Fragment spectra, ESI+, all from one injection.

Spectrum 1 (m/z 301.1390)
strong (>30%): 301.1383 [C13H21N2O6+ precursor]
medium (5-30%): 286.1150 [C12H18N2O6+•] 257.0760 [C10H13N2O6+]
weak (<5%): 242.1253 [C11H18N2O4+•] 213.0862 [C9H13N2O4+] 253.1174 [C12H17N2O4+] 287.1180 238.0937 237.0861 [C11H13N2O4+]
Interpretation: C13H21N2O6+; most likely C13H20N2O6 as [M+H]+. No structure assigned. Likely class: Carboxylic acids and derivatives. Retention time: 0.9 min.

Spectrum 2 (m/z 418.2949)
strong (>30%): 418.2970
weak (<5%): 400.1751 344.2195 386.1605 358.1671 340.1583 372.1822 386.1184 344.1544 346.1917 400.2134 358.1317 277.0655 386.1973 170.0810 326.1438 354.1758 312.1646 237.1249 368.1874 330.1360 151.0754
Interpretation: By mass alone: 170.0810 C8H12NO3+. Retention time: 5.8 min.

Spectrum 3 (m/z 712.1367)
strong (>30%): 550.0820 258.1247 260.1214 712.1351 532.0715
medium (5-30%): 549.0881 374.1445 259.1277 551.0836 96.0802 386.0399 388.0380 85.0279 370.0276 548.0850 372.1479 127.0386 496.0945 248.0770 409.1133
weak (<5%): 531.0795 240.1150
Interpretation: Mass differences fit C6H10O5 to 550.0820, C6H12O6 to 532.0715. By mass alone: 127.0386 C6H7O3+, 96.0802 C6H10N+, 85.0279 C4H5O2+. Retention time: 6.1 min.

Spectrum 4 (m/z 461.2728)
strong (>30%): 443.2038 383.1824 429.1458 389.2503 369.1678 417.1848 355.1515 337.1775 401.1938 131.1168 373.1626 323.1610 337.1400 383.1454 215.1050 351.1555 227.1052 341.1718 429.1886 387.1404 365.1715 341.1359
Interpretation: Tentative composition C21H42NaO9+. A better scan would help confirm this. Retention time: 6.8 min.

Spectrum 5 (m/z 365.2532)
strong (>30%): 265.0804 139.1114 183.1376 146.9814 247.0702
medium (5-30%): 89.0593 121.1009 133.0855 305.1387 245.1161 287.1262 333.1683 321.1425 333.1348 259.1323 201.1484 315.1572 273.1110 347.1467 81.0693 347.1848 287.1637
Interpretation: C18H37O7+; most likely C18H36O7 as [M+H]+. No structure assigned. Retention time: 7.3 min.

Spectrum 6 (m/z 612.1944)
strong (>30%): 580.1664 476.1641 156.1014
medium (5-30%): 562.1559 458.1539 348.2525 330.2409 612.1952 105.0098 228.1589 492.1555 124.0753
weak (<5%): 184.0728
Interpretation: Mass differences fit CH4O to 580.1664. By mass alone: 156.1014 C8H14NO2+, 124.0753 C7H10NO+. Retention time: 7.4 min.

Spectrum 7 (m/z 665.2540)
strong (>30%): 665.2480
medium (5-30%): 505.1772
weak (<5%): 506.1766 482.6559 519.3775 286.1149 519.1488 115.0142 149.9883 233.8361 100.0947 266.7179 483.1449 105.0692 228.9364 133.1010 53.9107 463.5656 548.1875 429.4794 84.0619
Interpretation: By mass alone: 133.1010 C10H13+, 105.0692 C8H9+. Retention time: 8.0 min.

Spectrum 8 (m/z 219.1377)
strong (>30%): 219.1378 [C14H19O2+ precursor]
weak (<5%): 159.1164 [C12H15+] 187.1113 [C13H15O+] 177.0906 [C11H13O2+] 191.1427 [C13H19O+] 204.1147 201.1269 [C14H17O+] 159.0799 [C11H11O+] 191.1061 [C12H15O2+] 145.1009 [C11H13+] 173.1324 [C13H17+] 201.0908 163.0754 [C10H11O2+] 190.0977 [C12H14O2+•] 173.0955 [C12H13O+] 177.1266 [C12H17O+] 204.0927 131.0848 [C10H11+] 163.1116 [C11H15O+] 188.1192 [C13H16O+•]
Interpretation: Ion formula C14H19O2+; adduct and structure open. A better scan would help confirm this. Retention time: 8.3 min.

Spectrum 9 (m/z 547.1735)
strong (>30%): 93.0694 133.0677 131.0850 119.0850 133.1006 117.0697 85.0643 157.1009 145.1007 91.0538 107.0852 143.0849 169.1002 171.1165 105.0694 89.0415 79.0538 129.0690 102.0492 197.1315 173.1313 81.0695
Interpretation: By mass alone: 173.1313 C13H17+, 171.1165 C13H15+, 169.1002 C13H13+, 157.1009 C12H13+, 145.1007 C11H13+, 143.0849 C11H11+, 133.1006 C10H13+, 131.0850 C10H11+, 129.0690 C10H9+, 119.0850 C9H11+, 117.0697 C9H9+, 107.0852 C8H11+, 105.0694 C8H9+, 93.0694 C7H9+, 91.0538 C7H7+, 85.0643 C5H9O+, 81.0695 C6H9+, 79.0538 C6H7+. Often a marker: 91.0538 (benzyl or tropylium); isomers are possible. Formula candidates: C26H31N2O9S+ (100% of fragment height). Retention time: 8.4 min.

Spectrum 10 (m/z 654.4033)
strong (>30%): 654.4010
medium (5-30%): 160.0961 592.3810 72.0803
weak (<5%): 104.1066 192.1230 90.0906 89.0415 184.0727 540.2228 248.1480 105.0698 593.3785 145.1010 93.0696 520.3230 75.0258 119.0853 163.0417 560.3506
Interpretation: Formula candidates: C35H60NO8S+ (87% of fragment height). Under C35H60NO8S+: main product ions: 592.3810 C33H54NO8+, 248.1480 C11H22NO5+, 192.1230 C8H18NO4+, 163.0417 C6H11O3S+, 160.0961 C7H14NO3+, 145.1010 C11H13+, 119.0853 C9H11+, 105.0698 C8H9+, 104.1066 C5H14NO+, 93.0696 C7H9+, 90.0906 C4H12NO+, 89.0415 C4H9S+, 75.0258 C3H7S+, 72.0803 C4H10N+. Retention time: 9.0 min.

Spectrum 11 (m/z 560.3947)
strong (>30%): 560.3912 [C33H54NO6+ precursor]
weak (<5%): 104.1064 [C5H14NO+] 158.1171 [C8H16NO2+] 132.1016 [C6H14NO2+] 385.2725 [C25H37O3+]
Interpretation: Tentative composition C33H54NO6+. Retention time: 9.1 min.

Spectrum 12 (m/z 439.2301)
strong (>30%): 322.3104 421.2704 355.2257 109.1011 [C8H13+] 95.0855 [C7H11+] 421.3096 133.1014 [C10H13+]
medium (5-30%): 379.2258 107.0852 [C8H11+] 145.1012 [C11H13+] 147.0798 [C10H11O+] 135.0805 [C9H11O+] 213.1269 [C15H17O+] 189.1277 151.0757 431.9985 231.1381 403.2077 121.1014 [C9H13+] 161.0961 [C11H13O+] 147.1171 [C11H15+] 225.1273 [C16H17O+]
Interpretation: Tentative composition C21H36NaO8+. Retention time: 9.6 min.

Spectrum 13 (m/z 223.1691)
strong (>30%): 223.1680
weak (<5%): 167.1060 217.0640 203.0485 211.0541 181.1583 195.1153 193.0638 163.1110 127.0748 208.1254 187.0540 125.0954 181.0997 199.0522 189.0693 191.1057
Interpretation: C14H23O2+; most likely C14H22O2 as [M+H]+. No structure assigned. Retention time: 9.6 min.

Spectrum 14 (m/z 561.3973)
strong (>30%): 561.3945 [C28H58NaO9+ precursor]
weak (<5%): 109.1005 [C8H13+] 135.1163 [C10H15+] 95.0847 [C7H11+] 159.1153 [C12H15+] 121.0646 [C8H9O+] 133.0852 [C6H13O3+] 133.0995 149.0958 [C10H13O+] 135.0797 [C9H11O+] 152.8481 97.1006 [C7H13+] 177.1103 277.2162 121.1005 [C9H13+] 89.0588 [C4H9O2+] 177.1248 64.0855 165.0911 [C10H13O2+] 356.0933 556.2026 147.1175
Interpretation: C28H58NaO9+; most likely C28H58O9 as [M+Na]+. No structure assigned. Retention time: 10.1 min.
Possible structures for C28H58O9 [M+Na]+ (probability): Octaethylene glycol monododecyl ether, CCCCCCCCCCCCOCCOCCOCCOCCOCCOCCOCCOCCO: 49%; other: 51%

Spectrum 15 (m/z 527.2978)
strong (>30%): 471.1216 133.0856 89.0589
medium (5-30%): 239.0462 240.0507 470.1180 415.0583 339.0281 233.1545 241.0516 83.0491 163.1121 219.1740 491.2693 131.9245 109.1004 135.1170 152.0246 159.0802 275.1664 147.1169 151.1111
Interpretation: Tentative composition C29H44NaO7+. Retention time: 10.5 min.

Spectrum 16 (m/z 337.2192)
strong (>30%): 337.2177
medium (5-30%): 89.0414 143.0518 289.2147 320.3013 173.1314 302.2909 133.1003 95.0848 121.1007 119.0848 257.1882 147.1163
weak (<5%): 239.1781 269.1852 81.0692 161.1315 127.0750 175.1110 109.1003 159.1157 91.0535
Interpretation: Mass differences fit CH4S to 289.2147. Formula candidates: C20H33O2S+ (84% of fragment height). Under C20H33O2S+: fragment formulas: 289.2147 C19H29O2+, 257.1882 C18H25O+, 239.1781 C18H23+, 175.1110 C12H15O+, 173.1314 C13H17+, 161.1315 C12H17+, 159.1157 C12H15+, 147.1163 C11H15+, 143.0518 C7H11OS+, 133.1003 C10H13+, 127.0750 C7H11O2+, 121.1007 C9H13+, 119.0848 C9H11+, 109.1003 C8H13+, 95.0848 C7H11+, 91.0535 C7H7+, 89.0414 C4H9S+, 81.0692 C6H9+. Retention time: 10.5 min.

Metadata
Source given for the study: environmental samples
MS platform: LTQ Orbitrap Elite
Sample: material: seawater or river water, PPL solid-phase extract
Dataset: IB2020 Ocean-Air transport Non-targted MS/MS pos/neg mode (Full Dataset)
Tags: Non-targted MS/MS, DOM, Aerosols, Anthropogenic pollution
